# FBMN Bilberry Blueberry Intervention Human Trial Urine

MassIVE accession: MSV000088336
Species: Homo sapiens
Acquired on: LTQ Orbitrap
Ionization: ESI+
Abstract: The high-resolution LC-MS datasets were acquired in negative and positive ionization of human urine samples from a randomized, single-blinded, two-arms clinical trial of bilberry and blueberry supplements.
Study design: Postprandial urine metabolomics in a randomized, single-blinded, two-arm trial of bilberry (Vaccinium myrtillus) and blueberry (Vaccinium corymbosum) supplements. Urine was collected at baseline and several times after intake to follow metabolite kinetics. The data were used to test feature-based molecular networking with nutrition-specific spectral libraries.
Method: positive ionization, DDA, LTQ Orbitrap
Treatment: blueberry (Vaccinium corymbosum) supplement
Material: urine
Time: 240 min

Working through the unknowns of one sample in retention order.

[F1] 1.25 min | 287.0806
(283.780,5), (262.815,8), (221.164,3), (217.045,3), (199.859,6), (191.767,9), (190.240,4), (190.204,4), (190.175,2), (190.153,8), (190.121,4), (190.079,9), (190.062,5), (177.067,100) (C7H14O3P+), (155.200,3), (143.881,3), (143.033,6), (137.946,3), (128.082,2), (91.126,7), (91.113,11), (91.106,5), (91.093,2), (91.088,4), (70.921,5), (68.057,3)
What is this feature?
Tentative composition C9H21O6P2+.
Candidates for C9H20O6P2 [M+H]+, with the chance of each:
  0.38 CCC1(COP(C)(=O)OC)COP(C)(=O)OC1
  0.62 none of these

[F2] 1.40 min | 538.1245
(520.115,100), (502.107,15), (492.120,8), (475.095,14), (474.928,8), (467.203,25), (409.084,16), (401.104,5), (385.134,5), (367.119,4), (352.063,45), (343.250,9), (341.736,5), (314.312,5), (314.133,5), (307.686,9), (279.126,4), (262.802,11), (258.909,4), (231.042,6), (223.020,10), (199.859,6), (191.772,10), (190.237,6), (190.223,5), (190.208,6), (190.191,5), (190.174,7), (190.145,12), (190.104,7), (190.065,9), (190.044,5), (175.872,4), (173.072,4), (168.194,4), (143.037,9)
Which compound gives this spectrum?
No formula scored well. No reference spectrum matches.

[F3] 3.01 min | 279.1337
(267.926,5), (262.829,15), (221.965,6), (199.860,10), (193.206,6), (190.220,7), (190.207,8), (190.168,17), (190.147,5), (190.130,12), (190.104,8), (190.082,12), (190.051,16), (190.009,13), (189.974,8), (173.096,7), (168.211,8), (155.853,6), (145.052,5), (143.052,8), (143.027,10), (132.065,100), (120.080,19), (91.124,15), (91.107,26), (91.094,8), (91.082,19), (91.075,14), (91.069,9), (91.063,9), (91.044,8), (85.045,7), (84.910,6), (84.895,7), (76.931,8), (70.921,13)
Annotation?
Tentative composition C14H19N2O4+.

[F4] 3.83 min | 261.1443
(244.117,29) (C11H18NO5+), (243.134,6) (C11H19N2O4+), (199.858,2), (198.148,2), (198.112,6) (C10H16NO3+), (190.230,2), (190.178,1), (190.147,1), (190.106,2), (190.089,1), (190.065,1), (190.028,2), (190.012,1), (189.997,1), (189.972,1), (156.979,1), (148.061,1), (143.034,2), (132.101,100) (C6H14NO2+), (91.126,1), (91.115,2), (91.099,2), (91.095,2), (91.085,2), (91.071,2), (91.059,1), (91.048,2), (86.096,34) (C5H12N+), (69.069,1)
Identity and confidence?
Tentatively 2-[[(4S)-4-amino-4-carboxybutanoyl]amino]hexanoic acid, CCCCC(NC(=O)CCC(N)C(=O)O)C(=O)O or a related isomer (C11H20N2O5, [M+H]+). Class: Carboxylic acids and derivatives.

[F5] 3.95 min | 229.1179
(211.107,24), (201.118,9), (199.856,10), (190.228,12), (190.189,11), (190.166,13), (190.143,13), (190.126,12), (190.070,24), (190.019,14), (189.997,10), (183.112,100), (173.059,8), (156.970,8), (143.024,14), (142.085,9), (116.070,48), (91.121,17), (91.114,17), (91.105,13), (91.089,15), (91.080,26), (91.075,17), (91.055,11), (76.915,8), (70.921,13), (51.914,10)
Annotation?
Composition C10H17N2O4+; not identified further. Some main peaks are unassigned, so the spectrum may be mixed.

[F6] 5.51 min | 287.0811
(269.142,5), (262.817,8), (244.978,6), (226.966,9), (223.231,3), (223.039,7), (211.088,3), (199.859,5), (192.248,3), (190.241,6), (190.187,10), (190.160,7), (190.142,6), (190.115,4), (185.992,3), (177.067,100) (C7H14O3P+), (143.029,7), (140.046,3), (113.078,3), (96.876,3), (94.960,4), (93.021,3), (91.120,3), (91.117,3), (91.111,3), (85.118,2), (84.874,3), (76.918,4), (70.921,7)
What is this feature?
[M+H]+ of C9H20O6P2; best candidate, uncertain: CCC1(COP(C)(=O)OC)COP(C)(=O)OC1. This scan alone may not settle the call.
Candidates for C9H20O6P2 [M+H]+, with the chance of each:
  0.58 CCC1(COP(C)(=O)OC)COP(C)(=O)OC1
  0.42 none of these

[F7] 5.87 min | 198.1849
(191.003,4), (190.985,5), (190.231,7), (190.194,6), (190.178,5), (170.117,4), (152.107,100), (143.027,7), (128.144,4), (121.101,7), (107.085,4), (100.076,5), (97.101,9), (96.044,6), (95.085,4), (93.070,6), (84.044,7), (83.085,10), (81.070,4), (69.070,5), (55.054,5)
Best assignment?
Composition C12H24NO+; not identified further. Some main peaks are unassigned, so the spectrum may be mixed.

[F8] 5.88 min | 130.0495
(85.111,4), (84.081,5), (84.044,100) (C4H6NO+), (76.918,5), (70.921,8), (51.915,6)
Annotation?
Ion C5H8NO3+, likely [M+H]+ of C5H7NO3; structure open. This scan alone may not settle the call.
Candidates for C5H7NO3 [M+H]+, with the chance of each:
  0.10 Pyroglutamic acid, O=C1CCC(C(=O)O)N1
  0.90 none of these

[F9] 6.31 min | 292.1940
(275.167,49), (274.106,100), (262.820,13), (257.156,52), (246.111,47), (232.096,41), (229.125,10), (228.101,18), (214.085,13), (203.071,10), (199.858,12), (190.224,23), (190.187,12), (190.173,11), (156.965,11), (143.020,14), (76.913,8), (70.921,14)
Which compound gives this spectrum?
Tentative composition C14H30NO3S+. This scan alone may not settle the call. Some main peaks are unassigned, so the spectrum may be mixed.

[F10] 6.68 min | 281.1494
(265.019,5), (263.139,78) (C14H19N2O3+), (262.816,2), (253.154,31) (C13H21N2O3+), (245.128,8) (C14H17N2O2+), (239.139,52) (C12H19N2O3+), (235.143,5) (C13H19N2O2+), (221.128,100) (C12H17N2O2+), (203.117,4), (199.857,2), (193.133,21) (C11H17N2O+), (190.195,2), (190.172,2), (179.118,5) (C10H15N2O+), (176.107,37) (C11H14NO+), (175.122,2), (148.112,3), (143.028,1), (134.096,46) (C9H12N+)
What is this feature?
Tentative composition C14H21N2O4+. The call may need more than this one scan.
Candidates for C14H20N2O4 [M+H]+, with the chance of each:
  0.24 Tyrosyl-Valine, CC(C)C(NC(=O)C(N)Cc1ccc(O)cc1)C(=O)O
  0.76 none of these

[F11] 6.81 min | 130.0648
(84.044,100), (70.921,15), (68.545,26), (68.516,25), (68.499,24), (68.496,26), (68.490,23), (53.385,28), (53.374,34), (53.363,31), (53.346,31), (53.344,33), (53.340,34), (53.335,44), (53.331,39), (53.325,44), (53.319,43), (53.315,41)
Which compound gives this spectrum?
Tentative composition C9H8N+. Possibly formed in the source. Some main peaks are unassigned, so the spectrum may be mixed.

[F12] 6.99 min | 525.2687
(507.257,100) (C27H39O9+), (506.276,2), (489.247,19) (C27H37O8+), (474.906,3), (467.202,9), (466.909,2), (435.282,2), (407.784,2), (349.236,37) (C21H33O4+), (348.912,2), (343.250,4), (341.670,2), (331.226,36) (C21H31O3+), (317.996,1), (314.370,2), (313.216,5) (C21H29O2+), (313.174,2), (271.205,8) (C19H27O+), (262.801,3), (257.233,2), (251.176,2), (190.212,2), (190.193,4), (190.182,4), (156.972,2), (148.964,1), (143.026,4)
Which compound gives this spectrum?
Tentative composition C27H41O10+.
Candidates, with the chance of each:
  0.30 CC12CC(=O)C3C(CCC4CC(O)CCC43C)C1CCC2C(=O)COC1OC(C(=O)O)C(O)C(O)C1O as [M+H]+
  0.20 Cortolone-3-glucuronide, CC12CC(OC3OC(C(=O)O)C(O)C(O)C3O)CCC1CCC1C2C(=O)CC2(C)C1CCC2(O)C(O)CO as [M+H-H2O]+
  0.50 none of these

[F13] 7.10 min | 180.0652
(162.136,12), (162.055,23) (C9H8NO2+), (156.971,13), (143.024,18), (105.033,100) (C7H5O+), (76.915,9), (70.921,16), (51.914,14)
Identity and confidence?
Ion C9H10NO3+, likely [M+H]+ of C9H9NO3; structure open. This scan alone may not settle the call.
Candidates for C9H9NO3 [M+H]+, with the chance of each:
  0.29 Hippuric acid, O=C(O)CNC(=O)c1ccccc1
  0.71 none of these

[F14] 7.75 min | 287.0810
(269.165,4), (262.797,6), (260.243,3), (236.225,3), (229.795,2), (229.157,4), (191.776,6), (190.241,2), (190.229,4), (190.218,4), (190.203,3), (190.192,5), (190.176,7), (190.163,4), (190.144,4), (190.101,6), (190.084,7), (177.067,100) (C7H14O3P+), (175.858,3), (170.965,3), (156.987,4), (143.039,7), (139.124,3), (91.125,10), (91.100,4), (76.924,4), (70.921,4)
Annotation?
[M+H]+ of C9H20O6P2; best candidate, uncertain: CCC1(COP(C)(=O)OC)COP(C)(=O)OC1. This scan alone may not settle the call.
Candidates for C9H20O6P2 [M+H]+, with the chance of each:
  0.65 CCC1(COP(C)(=O)OC)COP(C)(=O)OC1
  0.35 none of these

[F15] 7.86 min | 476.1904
(467.367,5), (467.220,27), (401.121,6) (C21H21O8+), (348.909,8), (343.266,11), (341.657,9), (314.755,6), (314.266,6), (307.671,9), (307.372,5), (300.159,100) (C18H22NO3+), (281.125,4), (262.814,12), (260.951,4), (215.070,15) (C13H11O3+), (200.832,5), (199.860,6), (190.201,12), (190.163,11), (190.120,15), (190.103,7), (159.112,4), (143.029,12)
What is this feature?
Tentative composition C24H30NO9+. This scan alone may not settle the call.

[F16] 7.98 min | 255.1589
(236.095,5), (199.860,11), (199.253,6), (194.201,6), (192.980,5), (190.245,15), (190.203,16), (190.183,8), (190.145,14), (190.088,11), (190.069,14), (171.138,28) (C10H19O2+), (157.049,11) (C7H9O4+), (156.967,8), (153.127,100) (C10H17O+), (143.022,15), (135.116,32) (C10H15+), (123.864,6), (107.085,9) (C8H11+), (97.065,6) (C6H9O+), (91.123,10), (91.115,15), (91.112,16), (91.104,7), (91.099,11), (91.092,8), (91.087,7), (85.028,88) (C4H5O2+), (84.990,6), (83.085,13) (C6H11+), (76.915,6), (70.921,10), (69.069,27) (C5H9+)
Best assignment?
Ion C14H23O4+, likely [M+H]+ of C14H22O4; structure open.
